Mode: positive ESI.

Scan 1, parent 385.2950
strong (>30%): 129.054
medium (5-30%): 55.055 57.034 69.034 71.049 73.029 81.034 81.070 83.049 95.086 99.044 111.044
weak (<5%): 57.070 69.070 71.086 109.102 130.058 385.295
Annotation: [M+H-H2O]+ of C22H42O6; a weak lead is Span 40, CCCCCCCCCCCCCCCC(=O)OCC(O)C1OCC(O)C1O or something close to it. Class: Fatty Acyls. Estimated probability 0.62. It comes off at 7.4 min.
Candidates, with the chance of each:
- Span 40, CCCCCCCCCCCCCCCC(=O)OCC(O)C1OCC(O)C1O as [M+H-H2O]+, p=62%
- CCCCCCCCCCCCCCCC(=O)OC1COC2C(O)COC12 as [M+H]+, p=18%
- not listed, p=20%

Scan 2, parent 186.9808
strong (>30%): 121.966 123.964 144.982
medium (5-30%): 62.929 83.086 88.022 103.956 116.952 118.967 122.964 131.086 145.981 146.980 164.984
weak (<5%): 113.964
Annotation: Likely inorganic or metal-containing ion. Estimated probability 0.80. It comes off at 7.4 min.

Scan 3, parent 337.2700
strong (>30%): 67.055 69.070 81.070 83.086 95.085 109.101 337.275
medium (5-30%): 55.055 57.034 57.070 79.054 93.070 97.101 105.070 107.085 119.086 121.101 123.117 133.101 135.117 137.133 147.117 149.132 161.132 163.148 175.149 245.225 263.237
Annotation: Small ions: 109.101 C8H13+, 95.085 C7H11+, 81.070 C6H9+. It comes off at 7.4 min.

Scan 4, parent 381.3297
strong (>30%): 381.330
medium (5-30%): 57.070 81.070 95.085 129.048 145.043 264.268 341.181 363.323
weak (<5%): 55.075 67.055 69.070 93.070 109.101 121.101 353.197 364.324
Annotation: Small ions: 95.085 C7H11+, 81.070 C6H9+, 57.070 C4H9+. It comes off at 7.5 min.

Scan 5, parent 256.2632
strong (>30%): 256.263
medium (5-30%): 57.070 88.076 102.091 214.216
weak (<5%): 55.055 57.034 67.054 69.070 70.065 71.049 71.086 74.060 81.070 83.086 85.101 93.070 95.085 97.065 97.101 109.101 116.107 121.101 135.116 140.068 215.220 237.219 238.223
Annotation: Mass differences fit C3H6 to 214.216. Fragments: 214.216 C13H28NO+, 88.076 C4H10NO+, 57.070 C4H9+. [M+H]+ of C16H33NO; a weak lead is amylamine-C11:0, CCCCCCCCCCC(=O)NCCCCC or something close to it. Class: Fatty Acyls. Estimated probability 0.54. It comes off at 7.5 min.

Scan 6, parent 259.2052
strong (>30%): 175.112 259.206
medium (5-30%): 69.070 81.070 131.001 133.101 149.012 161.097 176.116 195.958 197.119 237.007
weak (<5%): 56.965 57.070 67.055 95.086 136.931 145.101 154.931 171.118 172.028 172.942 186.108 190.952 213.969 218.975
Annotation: [M+H]+ of C18H26O, probably Tonalide, CC(=O)c1cc2c(cc1C)C(C)(C)C(C)CC2(C)C. Class: Tetralins. Estimated probability 0.73. It comes off at 7.5 min.
Candidates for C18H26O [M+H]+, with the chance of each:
- Tonalide, CC(=O)c1cc2c(cc1C)C(C)(C)C(C)CC2(C)C, p=73%
- traseolide, CC(=O)c1cc2c(cc1C)C(C)(C)C(C)C2C(C)C, p=7%
- not listed, p=20%

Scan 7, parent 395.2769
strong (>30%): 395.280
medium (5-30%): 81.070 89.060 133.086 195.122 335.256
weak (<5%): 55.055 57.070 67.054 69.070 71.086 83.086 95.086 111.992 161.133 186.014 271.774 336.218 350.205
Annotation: Mass differences fit C2H4O2 to 335.256. Fragment formulas: 195.122 C8H19O5+, 83.086 C6H11+, 81.070 C6H9+, 71.086 C5H11+, 69.070 C5H9+, 67.054 C5H7+. Ion formula probably C23H39O5+. Estimated probability 0.75. It comes off at 7.5 min.

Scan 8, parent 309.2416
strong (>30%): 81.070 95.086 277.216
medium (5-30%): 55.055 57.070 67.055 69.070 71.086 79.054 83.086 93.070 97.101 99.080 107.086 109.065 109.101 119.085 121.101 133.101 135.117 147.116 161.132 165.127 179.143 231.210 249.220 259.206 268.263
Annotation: Mass differences fit CH4O to 277.216, C2H4O2 to 249.220. Fragments: 277.216 C18H29O2+, 95.086 C7H11+, 81.070 C6H9+. Probably FA 18:3;O methyl ester, C19H32O3, as [M+H]+. Estimated probability 0.72. It comes off at 7.5 min.

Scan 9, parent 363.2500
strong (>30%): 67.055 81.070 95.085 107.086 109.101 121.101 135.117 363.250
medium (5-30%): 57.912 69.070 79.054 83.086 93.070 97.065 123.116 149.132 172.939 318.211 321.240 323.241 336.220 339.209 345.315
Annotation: Ion formula probably C20H36NaO4+. Another ion of the same compound would help confirm this. Estimated probability 0.76. It comes off at 7.5 min.

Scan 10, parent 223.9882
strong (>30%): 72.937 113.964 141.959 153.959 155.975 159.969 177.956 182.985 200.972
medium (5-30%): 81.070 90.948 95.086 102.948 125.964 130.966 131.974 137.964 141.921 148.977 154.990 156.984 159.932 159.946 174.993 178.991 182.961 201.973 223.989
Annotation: Likely inorganic or metal-containing ion. Estimated probability 0.80. It comes off at 7.5 min.

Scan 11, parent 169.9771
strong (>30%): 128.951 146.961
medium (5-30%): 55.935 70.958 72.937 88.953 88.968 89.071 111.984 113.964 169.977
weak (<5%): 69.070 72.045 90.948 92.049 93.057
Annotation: Likely inorganic or metal-containing ion. Estimated probability 0.80. It comes off at 7.5 min.

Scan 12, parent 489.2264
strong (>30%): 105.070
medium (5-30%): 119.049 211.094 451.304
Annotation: Small ions: 105.070 C8H9+. Candidate ion formulas, none certain: C30H33O6+, score 0.73. It comes off at 7.5 min.

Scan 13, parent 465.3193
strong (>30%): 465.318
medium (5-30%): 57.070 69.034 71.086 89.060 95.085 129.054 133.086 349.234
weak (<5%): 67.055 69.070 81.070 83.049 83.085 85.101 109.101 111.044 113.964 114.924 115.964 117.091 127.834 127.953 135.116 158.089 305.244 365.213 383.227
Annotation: Ion formula probably C25H46NaO6+. This scan alone may not settle the call. Estimated probability 0.67. It comes off at 7.5 min.

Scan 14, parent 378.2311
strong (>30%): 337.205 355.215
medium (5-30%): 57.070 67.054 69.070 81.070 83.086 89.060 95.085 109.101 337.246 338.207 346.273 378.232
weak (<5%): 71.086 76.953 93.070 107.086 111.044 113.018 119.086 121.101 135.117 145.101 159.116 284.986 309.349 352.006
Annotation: Small ions: 109.101 C8H13+, 95.085 C7H11+, 81.070 C6H9+. It comes off at 7.5 min.

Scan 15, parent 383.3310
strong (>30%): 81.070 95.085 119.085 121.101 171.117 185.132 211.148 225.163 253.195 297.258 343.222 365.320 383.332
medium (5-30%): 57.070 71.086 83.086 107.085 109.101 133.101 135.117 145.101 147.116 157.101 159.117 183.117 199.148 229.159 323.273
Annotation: Mass differences fit H2O to 365.320. Peaks explained: 365.320 C27H41+, 253.195 C19H25+, 185.132 C14H17+, 171.117 C13H15+, 95.085 C7H11+, 81.070 C6H9+. Ion formula probably C27H43O+. Class: Steroids and steroid derivatives. Estimated probability 0.69. It comes off at 7.5 min.
Candidates, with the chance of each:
- CC(C)CCCC(C)C1CC=C2C3=C(CCC21C)C1(C)CCC(O)CC1=CC3 as [M+H]+, p=20%
- 25-Dehydrovitamin D3, C=C(C)CCCC(C)C1CCC2C(=CC=C3CC(O)CCC3=C)CCCC21C as [M+H]+, p=6%
- alfacalcidol, C=C1C(=CC=C2CCCC3(C)C2CCC3C(C)CCCC(C)C)CC(O)CC1O as [M+H-H2O]+, p=5%
- not listed, p=69%

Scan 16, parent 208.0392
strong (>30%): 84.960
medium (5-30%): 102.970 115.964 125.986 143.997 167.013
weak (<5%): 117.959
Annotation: Reads as calcium adduct ion (CaC7H10N3O2+). Estimated probability 0.80. It comes off at 7.6 min.

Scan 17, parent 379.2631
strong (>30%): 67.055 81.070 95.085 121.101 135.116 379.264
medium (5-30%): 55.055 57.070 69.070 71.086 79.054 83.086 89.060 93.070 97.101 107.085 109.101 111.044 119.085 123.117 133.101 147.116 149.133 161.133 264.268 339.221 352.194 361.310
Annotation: Ion formula probably C26H35O2+. Estimated probability 0.55. It comes off at 7.6 min.
Candidates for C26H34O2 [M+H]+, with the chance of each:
- CC(C)=CCCC(C)CCCC(C)=CCC1=C(C)C(=O)c2ccccc2C1=O, p=14%
- CC12C=CCC1C1CCC3CC(OC(=O)c4ccccc4)CCC3(C)C1CC2, p=3%
- not listed, p=83%

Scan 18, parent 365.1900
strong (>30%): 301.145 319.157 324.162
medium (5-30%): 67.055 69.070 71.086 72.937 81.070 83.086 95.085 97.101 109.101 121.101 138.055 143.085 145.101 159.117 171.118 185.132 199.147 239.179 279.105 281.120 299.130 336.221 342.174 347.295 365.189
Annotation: Small ions: 143.085 C11H11+, 95.085 C7H11+, 81.070 C6H9+. It comes off at 7.6 min.

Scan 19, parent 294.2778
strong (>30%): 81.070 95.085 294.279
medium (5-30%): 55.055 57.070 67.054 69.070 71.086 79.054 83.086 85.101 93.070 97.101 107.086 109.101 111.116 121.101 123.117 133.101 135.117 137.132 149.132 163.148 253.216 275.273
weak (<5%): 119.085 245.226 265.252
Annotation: Ion formula probably C19H36NO+. Another ion of the same compound would help confirm this. Estimated probability 0.55. It comes off at 7.6 min.

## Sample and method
Species: Mus musculus
MS platform: Q Exactive
Study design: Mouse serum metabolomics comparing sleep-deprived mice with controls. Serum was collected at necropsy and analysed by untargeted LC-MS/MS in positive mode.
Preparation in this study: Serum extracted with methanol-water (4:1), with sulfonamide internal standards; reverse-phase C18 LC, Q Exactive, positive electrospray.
This injection: method: C18 reverse phase, positive mode, Q Exactive; treatment: sleep deprivation; material: serum; extract: methanol-water (4:1); strain: C57BL/6N
Project: ONR Primary - plasma
